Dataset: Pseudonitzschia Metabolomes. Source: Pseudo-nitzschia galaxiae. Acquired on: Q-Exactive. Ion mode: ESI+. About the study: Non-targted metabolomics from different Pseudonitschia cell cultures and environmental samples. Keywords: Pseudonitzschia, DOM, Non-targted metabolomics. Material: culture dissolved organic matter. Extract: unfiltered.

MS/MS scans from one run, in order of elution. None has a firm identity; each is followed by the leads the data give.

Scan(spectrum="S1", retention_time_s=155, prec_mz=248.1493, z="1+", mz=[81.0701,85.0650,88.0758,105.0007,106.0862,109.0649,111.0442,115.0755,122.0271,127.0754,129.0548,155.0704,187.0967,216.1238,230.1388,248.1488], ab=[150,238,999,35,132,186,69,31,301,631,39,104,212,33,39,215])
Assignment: Likely formula C11H21NO5 ([M+H]+, ion C11H22NO5+).
Possible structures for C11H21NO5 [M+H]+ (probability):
  O=C(O)CCCCCC(=O)OCCNCCO (in silico) (0.19)
  7-[bis(2-hydroxyethyl)amino]-7-oxoheptanoic acid, O=C(O)CCCCCC(=O)N(CCO)CCO (0.07)
  something else (0.74)
Fragment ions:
  81.0701 = C6H9+
  85.0650 = C5H9O+
  88.0758 = C4H10NO+
  106.0862 = C4H12NO2+
  109.0649 = C7H9O+
  111.0442 = C6H7O2+
  127.0754 = C7H11O2+
  155.0704 = C8H11O3+ (C3H11NO2 lost)
  187.0967 = C9H15O4+ (C2H7NO lost)
  248.1488 = precursor

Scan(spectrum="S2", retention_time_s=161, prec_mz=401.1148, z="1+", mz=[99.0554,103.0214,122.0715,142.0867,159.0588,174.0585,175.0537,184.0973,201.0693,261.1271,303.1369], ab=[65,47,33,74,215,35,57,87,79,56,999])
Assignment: Tentatively S-acetylphosphopantotheine, CC(=O)SCCNC(=O)CCNC(=O)C(O)C(C)(C)COP(=O)(O)O (C13H25N2O8PS, [M+H]+).
Possible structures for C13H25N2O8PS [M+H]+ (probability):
  S-acetylphosphopantotheine, CC(=O)SCCNC(=O)CCNC(=O)C(O)C(C)(C)COP(=O)(O)O (0.69)
  something else (0.31)
Fragment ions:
  99.0554 = C4H7N2O+
  103.0214 = C4H7OS+
  142.0867 = C7H12NO2+
  159.0588 = C6H11N2OS+
  175.0537 = C6H11N2O2S+
  184.0973 = C9H14NO3+
  201.0693 = C8H13N2O2S+
  261.1271 = C11H21N2O3S+
  303.1369 = C13H23N2O4S+ (H3PO4 lost)

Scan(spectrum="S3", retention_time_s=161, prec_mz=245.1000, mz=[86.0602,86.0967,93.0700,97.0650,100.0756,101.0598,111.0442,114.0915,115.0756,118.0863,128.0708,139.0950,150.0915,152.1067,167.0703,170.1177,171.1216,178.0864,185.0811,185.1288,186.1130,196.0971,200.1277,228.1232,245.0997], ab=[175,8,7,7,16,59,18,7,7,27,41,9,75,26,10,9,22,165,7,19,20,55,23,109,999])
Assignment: Composition C9H18NaO6+; not identified further. Another ion of the same compound would help confirm this.

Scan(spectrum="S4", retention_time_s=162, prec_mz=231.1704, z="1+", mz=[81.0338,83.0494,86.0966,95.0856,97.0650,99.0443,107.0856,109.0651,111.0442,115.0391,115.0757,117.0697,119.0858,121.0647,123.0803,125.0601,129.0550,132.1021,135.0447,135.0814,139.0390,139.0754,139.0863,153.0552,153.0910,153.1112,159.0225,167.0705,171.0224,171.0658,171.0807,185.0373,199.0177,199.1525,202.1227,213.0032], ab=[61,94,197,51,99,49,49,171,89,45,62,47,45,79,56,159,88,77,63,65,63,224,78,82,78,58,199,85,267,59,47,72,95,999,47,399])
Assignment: Composition C11H23N2O3+; not identified further. A better scan would help confirm this.

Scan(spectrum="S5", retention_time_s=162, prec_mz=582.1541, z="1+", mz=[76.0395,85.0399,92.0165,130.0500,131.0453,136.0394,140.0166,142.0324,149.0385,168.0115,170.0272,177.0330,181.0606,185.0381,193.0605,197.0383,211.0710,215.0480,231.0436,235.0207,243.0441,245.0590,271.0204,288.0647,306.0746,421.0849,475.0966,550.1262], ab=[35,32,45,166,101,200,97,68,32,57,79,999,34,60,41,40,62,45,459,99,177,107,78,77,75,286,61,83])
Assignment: Fragments with one fitting formula: 130.0500 C5H8NO3+. Ranked ion formulas (unconfirmed): C28H28N3O9S+ (score 0.20, explains 96%). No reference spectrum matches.

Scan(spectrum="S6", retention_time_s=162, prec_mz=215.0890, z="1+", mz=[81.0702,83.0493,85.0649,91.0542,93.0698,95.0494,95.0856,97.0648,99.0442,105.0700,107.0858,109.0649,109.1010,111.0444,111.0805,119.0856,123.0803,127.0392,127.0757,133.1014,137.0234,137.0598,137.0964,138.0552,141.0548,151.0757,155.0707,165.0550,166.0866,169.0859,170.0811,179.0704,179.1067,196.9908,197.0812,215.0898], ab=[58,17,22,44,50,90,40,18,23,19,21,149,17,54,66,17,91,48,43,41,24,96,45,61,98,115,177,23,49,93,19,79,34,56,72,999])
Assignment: Tentative composition C8H16NaO5+. A better scan would help confirm this.
Fragment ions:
  81.0702 = C6H9+
  83.0493 = C5H7O+
  85.0649 = C5H9O+
  91.0542 = C7H7+
  93.0698 = C7H9+
  95.0494 = C6H7O+
  95.0856 = C7H11+
  97.0648 = C6H9O+
  99.0442 = C5H7O2+
  105.0700 = C8H9+
  107.0858 = C8H11+
  109.0649 = C7H9O+
  111.0444 = C6H7O2+
  111.0805 = C7H11O+
  123.0803 = C8H11O+ (H5NaO4 lost)
  127.0392 = C6H7O3+ (C2H9NaO2 lost)
  127.0757 = C7H11O2+ (CH5NaO3 lost)
  137.0598 = C8H9O2+ (H7NaO3 lost)
  141.0548 = C7H9O3+ (CH7NaO2 lost)
  155.0707 = C8H11O3+ (H5NaO2 lost)
  215.0898 = precursor

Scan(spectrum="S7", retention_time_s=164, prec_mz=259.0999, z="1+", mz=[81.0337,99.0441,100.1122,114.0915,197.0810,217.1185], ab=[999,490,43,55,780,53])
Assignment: Ranked ion formulas (unconfirmed): C12H19O4S+ (score 0.71, explains 65%). The first would be C12H18O4S as [M+H]+. If C12H19O4S+: assigned ions: 197.0810 C10H13O4+, 99.0441 C5H7O2+, 81.0337 C5H5O+. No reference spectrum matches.

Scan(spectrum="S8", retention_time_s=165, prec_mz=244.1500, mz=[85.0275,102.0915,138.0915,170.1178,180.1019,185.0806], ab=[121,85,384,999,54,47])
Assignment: Fragments with one fitting formula: 102.0915 C5H12NO+. Formula: undetermined. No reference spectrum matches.
